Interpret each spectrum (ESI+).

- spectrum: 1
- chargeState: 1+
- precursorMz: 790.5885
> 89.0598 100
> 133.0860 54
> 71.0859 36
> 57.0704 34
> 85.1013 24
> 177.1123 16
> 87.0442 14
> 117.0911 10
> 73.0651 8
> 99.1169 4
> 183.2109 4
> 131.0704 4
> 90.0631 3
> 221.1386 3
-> C39H84NO14+; most likely C39H80O14 as [M+NH4]+. No structure assigned. Observed at 278 s.
Candidates for C39H80O14 [M+NH4]+, with the chance of each: CCCCCCCCCCCCCOCCOCCOCCOCCOCCOCCOCCOCCOCCOCCOCCOCCOCCO 0.26 | CC(C)CCCCCCCCCCOCCOCCOCCOCCOCCOCCOCCOCCOCCOCCOCCOCCOCCO 0.05 | none of these 0.69
Fragment ions: 57.0704 C4H9+ | 71.0859 C5H11+ | 73.0651 C4H9O+ | 85.1013 C6H13+ | 87.0442 C4H7O2+ | 89.0598 C4H9O2+ | 99.1169 C7H15+ | 117.0911 C6H13O2+ | 133.0860 C6H13O3+ | 177.1123 C8H17O4+

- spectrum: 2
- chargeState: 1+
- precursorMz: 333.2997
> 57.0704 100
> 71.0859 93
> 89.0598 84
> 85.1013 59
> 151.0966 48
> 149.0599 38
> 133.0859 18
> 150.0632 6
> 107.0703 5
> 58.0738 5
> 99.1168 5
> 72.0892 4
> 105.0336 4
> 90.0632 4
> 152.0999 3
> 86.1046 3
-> Tentatively 2-[2-(2-tridecoxyethoxy)ethoxy]ethanol, CCCCCCCCCCCCCOCCOCCOCCO or a related isomer (C19H40O4, [M+H]+). Class: Organooxygen compounds. Observed at 279 s.
Candidates for C19H40O4 [M+H]+, with the chance of each: 2-[2-(2-tridecoxyethoxy)ethoxy]ethanol, CCCCCCCCCCCCCOCCOCCOCCO 0.65 | 2-[2-[2-(11-methyldodecoxy)ethoxy]ethoxy]ethanol, CC(C)CCCCCCCCCCOCCOCCOCCO 0.04 | none of these 0.31
Fragment ions: 57.0704 C4H9+ | 71.0859 C5H11+ | 85.1013 C6H13+ | 99.1168 C7H15+ | 107.0703 C4H11O3+ | 151.0966 C6H15O4+

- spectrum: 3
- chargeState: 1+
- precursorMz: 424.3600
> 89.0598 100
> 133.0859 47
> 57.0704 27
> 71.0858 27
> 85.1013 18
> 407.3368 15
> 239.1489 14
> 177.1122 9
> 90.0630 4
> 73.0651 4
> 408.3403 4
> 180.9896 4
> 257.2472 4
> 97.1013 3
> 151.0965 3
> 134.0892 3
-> Tentatively Laureth-5, CCCCCCCCCCCCOCCOCCOCCOCCOCCO or a related isomer (C22H46O6, [M+NH4]+). Observed at 279 s.
Candidates for C22H46O6 [M+NH4]+, with the chance of each: Laureth-5, CCCCCCCCCCCCOCCOCCOCCOCCOCCO 0.69 | CCCCCC(C)CCCCCOCCOCCOCCOCCOCCO 0.07 | CCCCCCCCC(C)CCOCCOCCOCCOCCOCCO 0.06 | CCCCCCC(C)CCCCOCCOCCOCCOCCOCCO 0.03 | none of these 0.15
Fragment ions: 57.0704 C4H9+ | 71.0858 C5H11+ | 73.0651 C4H9O+ | 85.1013 C6H13+ | 239.1489 C10H23O6+ | 407.3368 C22H47O6+ (NH3 lost)

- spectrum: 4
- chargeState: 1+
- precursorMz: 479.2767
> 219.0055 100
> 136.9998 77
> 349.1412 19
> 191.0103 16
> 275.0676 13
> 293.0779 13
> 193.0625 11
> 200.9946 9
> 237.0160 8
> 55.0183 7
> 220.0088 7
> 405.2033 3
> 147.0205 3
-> By mass alone: 55.0183 C3H3O+. Formula candidates: C23H44O8P+ (89% of fragment height). Observed at 279 s.

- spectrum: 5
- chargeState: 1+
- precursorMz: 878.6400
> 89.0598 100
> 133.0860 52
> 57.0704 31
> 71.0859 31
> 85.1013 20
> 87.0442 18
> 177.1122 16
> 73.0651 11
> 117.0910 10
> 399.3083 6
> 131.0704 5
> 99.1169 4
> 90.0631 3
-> Tentatively CCCCCCCCCCCCCOCCOCCOCCOCCOCCOCCOCCOCCOCCOCCOCCOCCOCCOCCOCCO or a related isomer (C43H88O16, [M+NH4]+). Observed at 280 s.
Candidates for C43H88O16 [M+NH4]+, with the chance of each: CCCCCCCCCCCCCOCCOCCOCCOCCOCCOCCOCCOCCOCCOCCOCCOCCOCCOCCOCCO 0.28 | CC(C)CCCCCCCCCCOCCOCCOCCOCCOCCOCCOCCOCCOCCOCCOCCOCCOCCOCCOCCO 0.07 | none of these 0.65
Fragment ions: 57.0704 C4H9+ | 71.0859 C5H11+ | 73.0651 C4H9O+ | 85.1013 C6H13+ | 87.0442 C4H7O2+ | 89.0598 C4H9O2+ | 117.0910 C6H13O2+ | 131.0704 C6H11O3+ | 133.0860 C6H13O3+ | 177.1122 C8H17O4+ | 399.3083 C23H43O5+

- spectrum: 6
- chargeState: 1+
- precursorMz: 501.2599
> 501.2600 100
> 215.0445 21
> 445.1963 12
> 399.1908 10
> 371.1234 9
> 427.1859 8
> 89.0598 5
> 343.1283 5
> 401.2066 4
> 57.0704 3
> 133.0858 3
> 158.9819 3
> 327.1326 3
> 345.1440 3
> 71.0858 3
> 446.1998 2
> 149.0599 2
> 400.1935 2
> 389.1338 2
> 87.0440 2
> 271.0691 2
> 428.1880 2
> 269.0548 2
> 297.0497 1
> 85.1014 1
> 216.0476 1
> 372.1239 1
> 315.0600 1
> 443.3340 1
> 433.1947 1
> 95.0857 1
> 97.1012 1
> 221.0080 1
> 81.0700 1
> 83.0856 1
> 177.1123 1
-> Precursor loses C4H8 to 445.1963. By mass alone: 89.0598 C4H9O2+, 87.0440 C4H7O2+, 85.1014 C6H13+, 71.0858 C5H11+, 57.0704 C4H9+. Possible markers: 89.0598 (polyethylene glycol unit). Formula candidates: C27H37N2O7+ (92% of fragment height). Observed at 280 s.

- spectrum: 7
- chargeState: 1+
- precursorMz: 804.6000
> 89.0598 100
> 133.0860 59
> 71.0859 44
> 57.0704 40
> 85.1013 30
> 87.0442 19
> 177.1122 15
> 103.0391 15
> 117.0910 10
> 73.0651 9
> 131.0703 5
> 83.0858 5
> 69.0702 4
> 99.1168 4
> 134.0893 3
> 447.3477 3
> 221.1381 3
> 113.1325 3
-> Tentatively CCCCCCCCCCCCCCOCCOCCOCCOCCOCCOCCOCCOCCOCCOCCOCCOCCOCCO or a related isomer (C40H82O14, [M+NH4]+). Class: Organooxygen compounds. Observed at 280 s.
Candidates for C40H82O14 [M+NH4]+, with the chance of each: CCCCCCCCCCCCCCOCCOCCOCCOCCOCCOCCOCCOCCOCCOCCOCCOCCOCCO 0.52 | none of these 0.48
Fragment ions: 57.0704 C4H9+ | 69.0702 C5H9+ | 71.0859 C5H11+ | 73.0651 C4H9O+ | 83.0858 C6H11+ | 85.1013 C6H13+ | 87.0442 C4H7O2+ | 89.0598 C4H9O2+ | 103.0391 C4H7O3+ | 117.0910 C6H13O2+ | 131.0703 C6H11O3+ | 133.0860 C6H13O3+ | 177.1122 C8H17O4+

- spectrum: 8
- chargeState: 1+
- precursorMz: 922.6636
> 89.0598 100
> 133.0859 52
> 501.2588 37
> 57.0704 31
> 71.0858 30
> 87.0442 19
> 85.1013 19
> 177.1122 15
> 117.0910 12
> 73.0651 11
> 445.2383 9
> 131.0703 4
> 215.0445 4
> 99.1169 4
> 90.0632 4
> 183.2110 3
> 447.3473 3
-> Tentatively CCCCCCCCCCCCCOCCOCCOCCOCCOCCOCCOCCOCCOCCOCCOCCOCCOCCOCCOCCOCCO or a related isomer (C45H92O17, [M+NH4]+). This scan alone may not settle the call. Observed at 280 s.
Candidates for C45H92O17 [M+NH4]+, with the chance of each: CCCCCCCCCCCCCOCCOCCOCCOCCOCCOCCOCCOCCOCCOCCOCCOCCOCCOCCOCCOCCO 0.27 | CC(C)CCCCCCCCCCOCCOCCOCCOCCOCCOCCOCCOCCOCCOCCOCCOCCOCCOCCOCCOCCO 0.07 | none of these 0.66
Fragment ions: 57.0704 C4H9+ | 71.0858 C5H11+ | 73.0651 C4H9O+ | 85.1013 C6H13+ | 87.0442 C4H7O2+ | 89.0598 C4H9O2+ | 117.0910 C6H13O2+ | 131.0703 C6H11O3+ | 133.0859 C6H13O3+ | 177.1122 C8H17O4+ | 445.2383 C29H33O4+

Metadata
Source: Homo sapiens
Instrument: Q Exactive
Run details: time: day 1; extract: ethanol-water (9:1); material: arm skin swab; method: C18 reverse phase, positive ESI, Q Exactive
MassIVE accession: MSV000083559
